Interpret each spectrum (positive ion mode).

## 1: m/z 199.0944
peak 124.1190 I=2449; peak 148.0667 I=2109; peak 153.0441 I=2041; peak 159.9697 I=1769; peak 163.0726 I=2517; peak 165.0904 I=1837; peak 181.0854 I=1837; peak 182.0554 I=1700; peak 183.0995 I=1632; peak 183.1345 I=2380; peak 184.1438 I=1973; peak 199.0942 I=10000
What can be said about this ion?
Ion formula probably C10H15O4+. A better scan would help confirm this. Observed at 1.1 min.

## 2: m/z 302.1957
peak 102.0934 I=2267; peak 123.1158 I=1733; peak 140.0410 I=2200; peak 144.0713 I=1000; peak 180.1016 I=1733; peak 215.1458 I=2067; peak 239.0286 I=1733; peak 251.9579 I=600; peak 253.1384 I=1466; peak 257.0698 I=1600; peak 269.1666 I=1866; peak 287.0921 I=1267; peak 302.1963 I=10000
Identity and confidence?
Ion formula C15H28NO5+; adduct and structure open. A better scan would help confirm this. Much of the strong signal is not assigned to this ion. Observed at 1.3 min.

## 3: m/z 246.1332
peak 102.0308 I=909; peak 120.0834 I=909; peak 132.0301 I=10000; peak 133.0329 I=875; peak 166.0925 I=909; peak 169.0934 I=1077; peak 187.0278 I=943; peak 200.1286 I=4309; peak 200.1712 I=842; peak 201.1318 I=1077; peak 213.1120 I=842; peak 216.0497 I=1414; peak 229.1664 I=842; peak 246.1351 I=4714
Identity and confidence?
Ion formula probably C11H20NO5+. A better scan would help confirm this. Observed at 2.1 min.
Peak assignments: 132.0301: C4H6NO4+ (loss of C7H14O); 200.1286: C10H18NO3+ (loss of CH2O2); 246.1351: C11H20NO5+ (precursor)

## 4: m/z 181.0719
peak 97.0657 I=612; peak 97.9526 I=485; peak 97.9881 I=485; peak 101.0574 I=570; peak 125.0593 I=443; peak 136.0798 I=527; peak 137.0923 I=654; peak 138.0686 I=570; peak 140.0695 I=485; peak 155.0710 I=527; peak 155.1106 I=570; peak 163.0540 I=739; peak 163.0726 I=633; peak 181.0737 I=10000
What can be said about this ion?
Ion formula probably C7H9N4O2+. A better scan would help confirm this. Observed at 1.0 min.

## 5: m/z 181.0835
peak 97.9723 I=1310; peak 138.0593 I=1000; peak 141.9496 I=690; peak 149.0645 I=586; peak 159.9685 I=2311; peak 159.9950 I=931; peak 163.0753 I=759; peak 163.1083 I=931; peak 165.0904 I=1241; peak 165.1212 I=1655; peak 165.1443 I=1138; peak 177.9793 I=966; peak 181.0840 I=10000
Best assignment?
Likely inorganic or metal-containing ion. A better scan would help confirm this. Observed at 1.6 min.

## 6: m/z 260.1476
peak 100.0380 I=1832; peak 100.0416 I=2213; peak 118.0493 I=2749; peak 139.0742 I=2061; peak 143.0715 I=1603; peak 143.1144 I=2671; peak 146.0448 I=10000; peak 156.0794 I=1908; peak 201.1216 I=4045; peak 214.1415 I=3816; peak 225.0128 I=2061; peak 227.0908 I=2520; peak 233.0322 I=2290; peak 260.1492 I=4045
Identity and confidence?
Ion formula probably C12H22NO5+. A better scan would help confirm this. Observed at 2.2 min.
Peak assignments: 100.0380: C4H6NO2+ (loss of C8H16O3); 118.0493: C4H8NO3+ (loss of C8H14O2); 139.0742: C8H11O2+ (loss of C4H11NO3); 143.0715: C7H11O3+ (loss of C5H11NO2); 146.0448: C5H8NO4+ (loss of C7H14O); 156.0794: C11H10N+ (loss of CH12O5); 214.1415: C11H20NO3+ (loss of CH2O2); 260.1492: C12H22NO5+ (precursor)

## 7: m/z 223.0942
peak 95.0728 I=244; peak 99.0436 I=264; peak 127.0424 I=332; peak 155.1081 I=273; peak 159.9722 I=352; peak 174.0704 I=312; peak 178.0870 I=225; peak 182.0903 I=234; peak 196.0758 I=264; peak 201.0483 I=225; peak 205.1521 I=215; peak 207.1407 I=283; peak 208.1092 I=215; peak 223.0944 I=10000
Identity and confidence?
Ion formula probably C10H16NaO4+. A better scan would help confirm this. Observed at 2.0 min.

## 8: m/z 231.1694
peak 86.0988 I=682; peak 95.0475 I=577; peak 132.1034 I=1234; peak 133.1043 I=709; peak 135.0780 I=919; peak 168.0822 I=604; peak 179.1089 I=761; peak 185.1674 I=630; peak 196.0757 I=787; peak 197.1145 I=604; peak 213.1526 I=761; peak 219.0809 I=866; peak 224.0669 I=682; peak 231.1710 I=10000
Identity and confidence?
Ion formula probably C11H23N2O3+. A better scan would help confirm this. Observed at 1.7 min.

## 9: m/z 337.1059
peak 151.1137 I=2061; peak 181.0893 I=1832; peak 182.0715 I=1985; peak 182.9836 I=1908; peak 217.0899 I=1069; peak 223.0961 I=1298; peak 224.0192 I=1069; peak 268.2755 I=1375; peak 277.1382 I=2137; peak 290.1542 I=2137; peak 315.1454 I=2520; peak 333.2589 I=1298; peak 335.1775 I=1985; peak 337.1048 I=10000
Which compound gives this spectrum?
Ion formula probably C18H18NaO5+. This ion alone may not settle the call. Observed at 1.7 min.

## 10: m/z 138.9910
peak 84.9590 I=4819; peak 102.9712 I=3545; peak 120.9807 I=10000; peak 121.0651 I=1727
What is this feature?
Likely calcium adduct ion: CaCH7O5+. Observed at 1.3 min.

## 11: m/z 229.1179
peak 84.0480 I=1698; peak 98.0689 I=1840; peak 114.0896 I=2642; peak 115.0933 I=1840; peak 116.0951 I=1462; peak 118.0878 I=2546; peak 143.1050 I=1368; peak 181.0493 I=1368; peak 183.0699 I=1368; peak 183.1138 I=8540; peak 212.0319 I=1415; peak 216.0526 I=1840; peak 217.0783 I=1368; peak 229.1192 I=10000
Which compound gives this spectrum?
Ion formula probably C10H17N2O4+. Observed at 1.4 min.

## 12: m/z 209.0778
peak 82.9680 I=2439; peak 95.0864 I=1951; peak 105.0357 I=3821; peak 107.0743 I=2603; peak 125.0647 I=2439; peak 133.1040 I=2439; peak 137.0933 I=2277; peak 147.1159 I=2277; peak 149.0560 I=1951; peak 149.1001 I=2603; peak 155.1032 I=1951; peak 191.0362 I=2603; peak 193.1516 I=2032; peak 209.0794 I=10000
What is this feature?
Precursor loses C2H4O2 to 149.0560. Low-mass fragments fit 95.0864 C7H11+. Observed at 1.2 min.

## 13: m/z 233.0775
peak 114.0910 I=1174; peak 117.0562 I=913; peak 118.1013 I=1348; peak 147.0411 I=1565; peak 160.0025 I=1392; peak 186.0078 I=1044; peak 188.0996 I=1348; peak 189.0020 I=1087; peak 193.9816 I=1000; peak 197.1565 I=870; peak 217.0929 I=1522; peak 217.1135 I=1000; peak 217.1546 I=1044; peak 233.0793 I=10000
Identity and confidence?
Ion formula probably C11H14NaO4+. A better scan would help confirm this. Observed at 1.5 min.

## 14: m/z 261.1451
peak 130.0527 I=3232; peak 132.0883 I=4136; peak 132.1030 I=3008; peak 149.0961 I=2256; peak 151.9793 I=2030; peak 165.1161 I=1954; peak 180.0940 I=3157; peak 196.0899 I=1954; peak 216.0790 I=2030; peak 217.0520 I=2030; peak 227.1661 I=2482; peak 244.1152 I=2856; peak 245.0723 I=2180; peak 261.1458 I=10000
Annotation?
Ion formula C11H21N2O5+; adduct and structure open. A better scan would help confirm this. Observed at 1.4 min.

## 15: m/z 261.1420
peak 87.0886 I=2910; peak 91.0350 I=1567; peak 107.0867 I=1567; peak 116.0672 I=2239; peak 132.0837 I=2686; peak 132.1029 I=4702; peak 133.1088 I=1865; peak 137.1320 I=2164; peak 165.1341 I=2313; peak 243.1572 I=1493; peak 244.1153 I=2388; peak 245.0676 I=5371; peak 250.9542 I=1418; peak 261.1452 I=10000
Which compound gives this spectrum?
Ion formula C11H21N2O5+; adduct and structure open. A better scan would help confirm this. Observed at 1.6 min.

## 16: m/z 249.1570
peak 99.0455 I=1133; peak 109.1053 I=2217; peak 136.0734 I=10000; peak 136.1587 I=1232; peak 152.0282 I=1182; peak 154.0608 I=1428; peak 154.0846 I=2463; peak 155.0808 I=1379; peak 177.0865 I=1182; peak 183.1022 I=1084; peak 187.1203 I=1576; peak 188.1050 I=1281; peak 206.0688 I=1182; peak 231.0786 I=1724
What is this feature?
Ion formula C12H22N2NaO2+; adduct and structure open. A better scan would help confirm this. Observed at 1.4 min.
Peak assignments: 99.0455: C5H7O2+ (loss of C7H15N2Na); 136.0734: C6H11NNaO+ (loss of C6H11NO); 187.1203: C10H16N2Na+ (loss of C2H6O2); 188.1050: C10H15NNaO+ (loss of C2H7NO)

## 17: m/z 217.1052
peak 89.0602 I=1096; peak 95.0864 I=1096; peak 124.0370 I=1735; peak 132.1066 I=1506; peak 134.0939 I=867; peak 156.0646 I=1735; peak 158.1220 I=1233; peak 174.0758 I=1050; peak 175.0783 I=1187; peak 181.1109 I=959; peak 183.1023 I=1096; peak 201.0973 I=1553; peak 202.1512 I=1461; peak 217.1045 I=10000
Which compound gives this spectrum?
Ion formula probably C10H17O5+. A better scan would help confirm this. Observed at 0.9 min.

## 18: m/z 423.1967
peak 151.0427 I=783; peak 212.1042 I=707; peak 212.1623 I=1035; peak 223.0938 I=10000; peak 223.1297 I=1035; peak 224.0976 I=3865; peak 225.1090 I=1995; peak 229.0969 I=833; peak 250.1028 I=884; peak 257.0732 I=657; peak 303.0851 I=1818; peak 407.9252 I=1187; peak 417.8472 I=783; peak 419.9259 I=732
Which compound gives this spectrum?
Ion formula probably C20H32NaO8+. A better scan would help confirm this. Observed at 1.9 min.
Peak assignments: 223.0938: C10H16NaO4+; 223.1297: C11H20NaO3+; 225.1090: C10H18NaO4+ (loss of C10H14O4)

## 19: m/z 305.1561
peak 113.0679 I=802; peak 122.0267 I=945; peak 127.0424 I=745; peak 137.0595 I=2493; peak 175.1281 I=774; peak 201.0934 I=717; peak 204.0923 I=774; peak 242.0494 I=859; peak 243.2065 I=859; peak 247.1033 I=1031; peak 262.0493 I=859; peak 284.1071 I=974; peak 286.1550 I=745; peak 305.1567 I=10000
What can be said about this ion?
Ion formula probably C12H26NaO7+. This ion alone may not settle the call. Observed at 2.1 min.

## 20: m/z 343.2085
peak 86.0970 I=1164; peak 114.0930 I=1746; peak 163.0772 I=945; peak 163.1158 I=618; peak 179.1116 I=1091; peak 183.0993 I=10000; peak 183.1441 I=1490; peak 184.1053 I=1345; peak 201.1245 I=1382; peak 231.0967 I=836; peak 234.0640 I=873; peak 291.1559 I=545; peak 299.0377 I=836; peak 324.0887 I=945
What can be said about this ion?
Low-mass fragments fit 114.0930 C6H12NO+, 86.0970 C5H12N+. Observed at 1.4 min.

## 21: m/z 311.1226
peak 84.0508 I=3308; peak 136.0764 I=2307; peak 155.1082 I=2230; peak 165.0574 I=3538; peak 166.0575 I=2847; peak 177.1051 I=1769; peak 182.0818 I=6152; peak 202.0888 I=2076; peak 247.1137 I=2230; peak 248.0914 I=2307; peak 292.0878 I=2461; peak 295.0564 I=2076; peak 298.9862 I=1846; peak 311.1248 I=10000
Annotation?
[M+H]+ of C14H18N2O6; best candidate, uncertain: Glutamyltyrosine, NC(CCC(=O)NC(Cc1ccc(O)cc1)C(=O)O)C(=O)O. Observed at 0.8 min.
Peak assignments: 136.0764: C8H10NO+ (loss of C6H9NO5); 155.1082: C9H15O2+ (loss of C5H4N2O4); 182.0818: C9H12NO3+ (loss of C5H7NO3); 248.0914: C13H14NO4+ (loss of CH5NO2); 311.1248: C14H19N2O6+ (precursor)
Structure candidates for C14H18N2O6 [M+H]+, most likely first: Glutamyltyrosine, NC(CCC(=O)NC(Cc1ccc(O)cc1)C(=O)O)C(=O)O 0.56; alpha-Glutamyl-Tyrosine, NC(CCC(=O)O)C(=O)NC(Cc1ccc(O)cc1)C(=O)O 0.06; NC(CCC(=O)NC(Cc1cccc(O)c1)C(=O)O)C(=O)O (in silico) 0.03; not listed 0.35

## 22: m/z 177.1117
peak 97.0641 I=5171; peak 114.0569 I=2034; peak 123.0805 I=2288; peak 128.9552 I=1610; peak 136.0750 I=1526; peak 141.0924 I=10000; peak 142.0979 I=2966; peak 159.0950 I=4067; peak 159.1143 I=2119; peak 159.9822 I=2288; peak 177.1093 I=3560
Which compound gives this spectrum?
Ion formula probably C8H17O4+. Observed at 1.0 min.
Peak assignments: 97.0641: C6H9O+ (loss of C2H8O3); 123.0805: C8H11O+ (loss of 3 H2O); 141.0924: C8H13O2+ (loss of 2 H2O)
Structure candidates for C8H16O4 [M+H]+, most likely first: 2,3,5,6-tetramethyl-1,4-dioxane-2,5-diol, CC1OC(C)(O)C(C)OC1(C)O 0.20; not listed 0.80

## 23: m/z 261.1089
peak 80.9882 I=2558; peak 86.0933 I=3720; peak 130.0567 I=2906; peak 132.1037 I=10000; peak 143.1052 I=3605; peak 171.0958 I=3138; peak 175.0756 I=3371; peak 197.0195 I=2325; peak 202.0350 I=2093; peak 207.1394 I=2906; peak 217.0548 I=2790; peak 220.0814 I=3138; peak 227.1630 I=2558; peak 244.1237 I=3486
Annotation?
Ion formula probably C15H17O4+. The call may need more than this one scan. Much of the strong signal is not assigned to this ion. Observed at 1.4 min.

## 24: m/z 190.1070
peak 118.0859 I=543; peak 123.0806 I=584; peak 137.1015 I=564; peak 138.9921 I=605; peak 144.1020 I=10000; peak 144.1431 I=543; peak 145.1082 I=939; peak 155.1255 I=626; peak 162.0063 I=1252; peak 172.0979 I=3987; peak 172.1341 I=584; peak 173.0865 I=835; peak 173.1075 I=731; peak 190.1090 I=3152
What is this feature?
Ion formula C8H16NO4+; adduct and structure open. A better scan would help confirm this. Observed at 2.0 min.
Peak assignments: 118.0859: C5H12NO2+ (loss of C3H4O2); 144.1020: C7H14NO2+ (loss of CH2O2); 172.0979: C8H14NO3+ (loss of H2O); 190.1090: C8H16NO4+ (precursor)

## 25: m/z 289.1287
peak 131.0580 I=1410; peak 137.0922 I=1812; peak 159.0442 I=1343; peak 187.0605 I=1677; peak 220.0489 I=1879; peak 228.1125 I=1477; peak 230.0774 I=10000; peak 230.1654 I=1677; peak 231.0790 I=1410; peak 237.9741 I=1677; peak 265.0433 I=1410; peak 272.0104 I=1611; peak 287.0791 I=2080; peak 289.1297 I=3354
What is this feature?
Candidate ion formulas, none certain: C14H17N4O3+ (45% of fragment height). Observed at 1.0 min.

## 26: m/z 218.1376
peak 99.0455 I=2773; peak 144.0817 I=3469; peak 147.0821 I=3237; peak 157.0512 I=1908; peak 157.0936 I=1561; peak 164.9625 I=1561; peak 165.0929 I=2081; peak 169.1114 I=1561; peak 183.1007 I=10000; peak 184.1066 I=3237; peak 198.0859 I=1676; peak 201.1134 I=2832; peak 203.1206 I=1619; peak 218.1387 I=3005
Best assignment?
Ion formula probably C10H20NO4+. Observed at 2.0 min.

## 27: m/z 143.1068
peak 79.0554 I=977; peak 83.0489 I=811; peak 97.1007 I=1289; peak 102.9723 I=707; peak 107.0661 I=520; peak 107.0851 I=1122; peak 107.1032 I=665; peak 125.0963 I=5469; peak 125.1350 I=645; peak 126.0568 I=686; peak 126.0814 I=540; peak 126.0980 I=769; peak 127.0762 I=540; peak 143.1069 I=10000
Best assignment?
C8H15O2+; most likely C8H14O2 as [M+H]+. No structure assigned. Observed at 1.4 min.
Peak assignments: 79.0554: C6H7+ (loss of C2H8O2); 83.0489: C5H7O+ (loss of C3H8O); 97.1007: C7H13+ (loss of CH2O2); 107.0851: C8H11+ (loss of 2 H2O); 125.0963: C8H13O+ (loss of H2O); 127.0762: C7H11O2+ (loss of CH4); 143.1069: C8H15O2+ (precursor)
Structure candidates for C8H14O2 [M+H]+, most likely first: CCCC1CCCC(=O)O1 0.38; gamma-Octanolactone, CCCCC1CCC(=O)O1 0.07; 4-butyloxolan-2-one, CCCCC1COC(=O)C1 0.07; not listed 0.48

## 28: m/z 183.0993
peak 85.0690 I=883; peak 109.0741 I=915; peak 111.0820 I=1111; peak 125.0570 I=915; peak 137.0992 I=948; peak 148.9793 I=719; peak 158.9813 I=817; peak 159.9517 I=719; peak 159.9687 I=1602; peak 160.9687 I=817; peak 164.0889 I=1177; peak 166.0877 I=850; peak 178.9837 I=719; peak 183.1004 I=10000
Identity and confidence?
Ion formula probably C8H16NaO3+. A better scan would help confirm this. Observed at 1.6 min.

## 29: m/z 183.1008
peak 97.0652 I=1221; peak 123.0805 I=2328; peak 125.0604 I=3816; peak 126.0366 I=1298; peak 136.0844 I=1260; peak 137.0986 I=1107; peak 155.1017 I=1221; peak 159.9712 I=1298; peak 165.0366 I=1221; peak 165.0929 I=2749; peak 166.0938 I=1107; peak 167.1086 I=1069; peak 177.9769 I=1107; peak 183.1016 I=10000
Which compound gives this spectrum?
C10H15O3+; most likely C10H14O3 as [M+H]+. No structure assigned. Observed at 2.0 min.

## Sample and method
Source: Homo sapiens
Mass spectrometer: maXis
Preparation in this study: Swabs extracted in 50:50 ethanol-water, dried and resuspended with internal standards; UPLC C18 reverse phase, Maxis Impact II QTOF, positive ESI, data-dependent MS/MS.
Clinical group: healthy
Method: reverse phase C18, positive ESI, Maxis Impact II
Time: Week 9
Material: skin swab, lower back
Study: Lululemon clothes study
Keywords: clothes, beauty
